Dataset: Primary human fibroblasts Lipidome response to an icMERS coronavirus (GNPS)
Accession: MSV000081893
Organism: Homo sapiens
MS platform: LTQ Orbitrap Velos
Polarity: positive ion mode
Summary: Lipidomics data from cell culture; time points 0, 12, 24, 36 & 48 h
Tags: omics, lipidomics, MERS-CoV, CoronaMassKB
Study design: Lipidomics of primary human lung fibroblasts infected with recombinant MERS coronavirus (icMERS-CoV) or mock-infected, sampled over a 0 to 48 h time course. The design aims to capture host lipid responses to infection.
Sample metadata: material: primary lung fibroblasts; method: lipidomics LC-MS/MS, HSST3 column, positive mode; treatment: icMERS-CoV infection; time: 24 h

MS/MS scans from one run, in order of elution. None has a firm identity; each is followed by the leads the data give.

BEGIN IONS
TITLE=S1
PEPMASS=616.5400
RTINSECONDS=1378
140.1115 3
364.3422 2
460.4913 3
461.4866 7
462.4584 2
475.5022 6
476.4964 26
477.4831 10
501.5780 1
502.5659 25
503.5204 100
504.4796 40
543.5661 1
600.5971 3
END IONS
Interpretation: Reads as inorganic or metal-containing ion. This scan alone may not settle the call.

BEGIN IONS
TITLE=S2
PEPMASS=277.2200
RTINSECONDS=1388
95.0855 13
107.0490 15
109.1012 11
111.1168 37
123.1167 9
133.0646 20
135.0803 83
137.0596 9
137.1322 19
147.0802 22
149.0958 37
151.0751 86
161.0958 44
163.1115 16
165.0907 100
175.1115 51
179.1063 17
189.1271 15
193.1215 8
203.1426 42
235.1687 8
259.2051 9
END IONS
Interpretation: Unknown.

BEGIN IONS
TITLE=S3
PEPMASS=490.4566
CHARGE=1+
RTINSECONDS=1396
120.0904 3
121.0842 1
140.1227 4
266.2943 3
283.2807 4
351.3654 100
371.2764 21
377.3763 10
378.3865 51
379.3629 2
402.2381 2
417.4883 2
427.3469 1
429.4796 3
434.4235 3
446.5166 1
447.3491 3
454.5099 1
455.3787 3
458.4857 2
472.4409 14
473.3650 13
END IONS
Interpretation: The ion is C28H56N7+. This scan alone may not settle the call.
